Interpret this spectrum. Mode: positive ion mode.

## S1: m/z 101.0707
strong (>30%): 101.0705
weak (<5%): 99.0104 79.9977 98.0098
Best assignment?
Ion formula probably C4H9N2O+. This scan alone may not settle the call. Retention 742 s.

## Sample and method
Source: Mus musculus
MS platform: maXis
Antibiotics: none
Extract: ethanol-water (9:1)
Time: 11 months
Material: feces
Strain: C57Bl/6
Treatment: high-fat diet
Method: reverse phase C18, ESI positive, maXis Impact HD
Genotype: Rag1 knockout
Health: NASH, obese, no b or t cells
Data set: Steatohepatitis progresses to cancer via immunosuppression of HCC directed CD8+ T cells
